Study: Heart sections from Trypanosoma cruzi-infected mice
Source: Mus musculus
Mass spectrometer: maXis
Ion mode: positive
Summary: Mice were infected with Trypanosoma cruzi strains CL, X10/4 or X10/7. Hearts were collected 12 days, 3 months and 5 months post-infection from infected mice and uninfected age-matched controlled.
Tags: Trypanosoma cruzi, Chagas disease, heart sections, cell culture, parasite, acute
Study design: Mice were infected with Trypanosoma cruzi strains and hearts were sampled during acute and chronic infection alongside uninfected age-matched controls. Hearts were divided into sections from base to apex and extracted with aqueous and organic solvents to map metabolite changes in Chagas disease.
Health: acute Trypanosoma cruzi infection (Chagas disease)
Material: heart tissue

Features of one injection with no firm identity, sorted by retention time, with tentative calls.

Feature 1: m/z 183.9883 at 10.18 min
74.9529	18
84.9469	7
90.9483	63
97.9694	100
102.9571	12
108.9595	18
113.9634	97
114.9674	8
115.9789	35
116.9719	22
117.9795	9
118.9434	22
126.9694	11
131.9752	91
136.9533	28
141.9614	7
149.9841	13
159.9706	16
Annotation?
Reads as inorganic or metal-containing ion. (p = 0.80)

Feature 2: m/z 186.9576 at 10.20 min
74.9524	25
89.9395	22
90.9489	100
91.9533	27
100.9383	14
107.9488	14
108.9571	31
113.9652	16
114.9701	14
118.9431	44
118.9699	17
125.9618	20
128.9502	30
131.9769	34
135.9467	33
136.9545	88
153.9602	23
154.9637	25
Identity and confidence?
Reads as inorganic or metal-containing ion. (p = 0.80)

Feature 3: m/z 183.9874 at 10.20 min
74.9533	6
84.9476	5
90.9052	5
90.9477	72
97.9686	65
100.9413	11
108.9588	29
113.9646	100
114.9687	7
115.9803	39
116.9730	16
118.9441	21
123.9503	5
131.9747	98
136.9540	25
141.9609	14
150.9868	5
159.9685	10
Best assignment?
Reads as inorganic or metal-containing ion. (p = 0.80)

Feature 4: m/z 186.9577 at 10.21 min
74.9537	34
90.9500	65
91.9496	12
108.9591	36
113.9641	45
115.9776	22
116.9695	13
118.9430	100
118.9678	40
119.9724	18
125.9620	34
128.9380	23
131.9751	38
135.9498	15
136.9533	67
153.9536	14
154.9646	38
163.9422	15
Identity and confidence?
Reads as inorganic or metal-containing ion. (p = 0.80)

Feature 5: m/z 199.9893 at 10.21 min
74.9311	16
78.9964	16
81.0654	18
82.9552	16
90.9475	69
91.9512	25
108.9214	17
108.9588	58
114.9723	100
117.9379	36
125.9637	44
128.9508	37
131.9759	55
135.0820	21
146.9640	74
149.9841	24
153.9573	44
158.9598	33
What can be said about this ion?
Reads as inorganic or metal-containing ion. A better scan would help confirm this. (p = 0.78)

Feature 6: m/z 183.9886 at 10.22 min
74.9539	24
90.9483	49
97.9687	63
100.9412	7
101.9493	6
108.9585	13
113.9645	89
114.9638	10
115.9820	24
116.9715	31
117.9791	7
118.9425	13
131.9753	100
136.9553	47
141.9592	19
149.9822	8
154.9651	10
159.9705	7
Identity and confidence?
Reads as inorganic or metal-containing ion. (p = 0.80)

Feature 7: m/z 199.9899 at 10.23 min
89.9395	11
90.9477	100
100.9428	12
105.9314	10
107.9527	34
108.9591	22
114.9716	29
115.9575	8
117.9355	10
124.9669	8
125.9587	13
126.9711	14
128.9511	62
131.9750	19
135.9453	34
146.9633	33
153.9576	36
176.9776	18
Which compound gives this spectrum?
Reads as inorganic or metal-containing ion. (p = 0.80)

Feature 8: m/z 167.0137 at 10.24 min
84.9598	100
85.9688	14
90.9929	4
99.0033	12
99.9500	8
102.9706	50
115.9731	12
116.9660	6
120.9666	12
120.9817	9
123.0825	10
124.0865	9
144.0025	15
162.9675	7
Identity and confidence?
Reads as inorganic or metal-containing ion. A better scan would help confirm this. (p = 0.78)

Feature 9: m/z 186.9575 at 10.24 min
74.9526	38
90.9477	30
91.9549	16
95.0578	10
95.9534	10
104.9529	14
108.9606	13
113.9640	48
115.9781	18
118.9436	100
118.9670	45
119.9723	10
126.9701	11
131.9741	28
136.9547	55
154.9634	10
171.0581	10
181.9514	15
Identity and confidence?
Reads as inorganic or metal-containing ion. A better scan would help confirm this. (p = 0.78)

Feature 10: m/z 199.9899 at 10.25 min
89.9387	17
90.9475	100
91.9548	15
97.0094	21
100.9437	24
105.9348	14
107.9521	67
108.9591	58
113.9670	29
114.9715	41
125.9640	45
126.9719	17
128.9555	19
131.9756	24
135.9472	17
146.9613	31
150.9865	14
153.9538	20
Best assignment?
Reads as inorganic or metal-containing ion. (p = 0.80)

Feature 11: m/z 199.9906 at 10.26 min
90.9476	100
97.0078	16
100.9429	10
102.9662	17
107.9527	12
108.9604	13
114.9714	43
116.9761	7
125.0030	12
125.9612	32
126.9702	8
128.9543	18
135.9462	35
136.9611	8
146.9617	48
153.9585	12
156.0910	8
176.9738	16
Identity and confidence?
Reads as inorganic or metal-containing ion. A better scan would help confirm this. (p = 0.78)

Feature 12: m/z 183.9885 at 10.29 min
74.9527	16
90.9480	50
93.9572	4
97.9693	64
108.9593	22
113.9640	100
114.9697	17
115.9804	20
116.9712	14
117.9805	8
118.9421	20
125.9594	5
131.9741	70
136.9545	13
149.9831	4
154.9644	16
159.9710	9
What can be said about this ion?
Reads as inorganic or metal-containing ion. (p = 0.80)

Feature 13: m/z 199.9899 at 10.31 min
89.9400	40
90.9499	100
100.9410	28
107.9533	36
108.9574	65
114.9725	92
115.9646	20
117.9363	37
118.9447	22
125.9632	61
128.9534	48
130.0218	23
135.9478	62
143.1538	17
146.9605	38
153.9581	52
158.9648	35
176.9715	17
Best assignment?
Reads as inorganic or metal-containing ion. (p = 0.80)

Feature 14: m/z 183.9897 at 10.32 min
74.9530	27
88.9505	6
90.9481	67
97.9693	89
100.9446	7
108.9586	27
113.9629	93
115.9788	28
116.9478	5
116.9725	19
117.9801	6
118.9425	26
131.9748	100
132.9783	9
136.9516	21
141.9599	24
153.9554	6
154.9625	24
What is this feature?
Reads as inorganic or metal-containing ion. (p = 0.80)

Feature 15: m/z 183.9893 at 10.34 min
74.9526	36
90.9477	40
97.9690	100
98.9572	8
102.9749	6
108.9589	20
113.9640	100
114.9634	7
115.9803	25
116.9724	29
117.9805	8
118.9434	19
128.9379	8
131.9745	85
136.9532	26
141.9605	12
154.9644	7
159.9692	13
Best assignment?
Reads as inorganic or metal-containing ion. (p = 0.80)
